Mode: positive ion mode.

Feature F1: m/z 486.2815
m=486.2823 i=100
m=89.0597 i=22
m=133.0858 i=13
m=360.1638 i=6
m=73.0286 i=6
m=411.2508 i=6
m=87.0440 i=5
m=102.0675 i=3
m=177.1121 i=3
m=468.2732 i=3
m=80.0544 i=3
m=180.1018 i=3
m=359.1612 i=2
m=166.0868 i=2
C26H41NNaO6+; most likely C26H41NO6 as [M+Na]+. No structure assigned. This ion alone may not settle the call. Eluted at 4.2 min.
Assigned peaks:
- 73.0286 C3H5O2+
- 87.0440 C4H7O2+
- 166.0868 C9H12NO2+
- 180.1018 C10H14NO2+
- 411.2508 C24H36NaO4+ (C2H5NO2 lost)
- 468.2732 C26H39NNaO5+ (H2O lost)
- 486.2823 C26H41NNaO6+ (precursor)

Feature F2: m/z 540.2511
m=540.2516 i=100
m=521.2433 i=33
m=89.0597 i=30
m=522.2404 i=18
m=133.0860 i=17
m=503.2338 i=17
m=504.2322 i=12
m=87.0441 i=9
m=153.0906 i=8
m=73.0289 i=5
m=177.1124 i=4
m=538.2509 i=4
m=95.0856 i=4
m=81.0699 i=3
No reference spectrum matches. Formula: undetermined. Losses from the precursor: H2O to 522.2404. Small ions: 95.0856 C7H11+, 89.0597 C4H9O2+, 87.0441 C4H7O2+, 81.0699 C6H9+, 73.0289 C3H5O2+. Possible markers: 89.0597 (polyethylene glycol unit). Eluted at 4.3 min.

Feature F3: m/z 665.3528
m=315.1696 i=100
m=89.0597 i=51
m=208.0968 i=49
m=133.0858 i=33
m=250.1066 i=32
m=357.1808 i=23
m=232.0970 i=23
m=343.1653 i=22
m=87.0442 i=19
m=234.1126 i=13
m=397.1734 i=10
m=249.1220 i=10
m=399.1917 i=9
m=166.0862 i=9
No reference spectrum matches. Formula: undetermined. Small ions: 89.0597 C4H9O2+, 87.0442 C4H7O2+. Possible markers: 89.0597 (polyethylene glycol unit). Eluted at 4.5 min.

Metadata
Organism: Homo sapiens
Instrument: Q Exactive
Study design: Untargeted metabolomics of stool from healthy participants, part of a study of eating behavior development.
Clinical group: healthy
Material: stool
Method: C18 RP-UHPLC, Q Exactive, positive mode
Extract: ethanol-water (9:1)
Dataset: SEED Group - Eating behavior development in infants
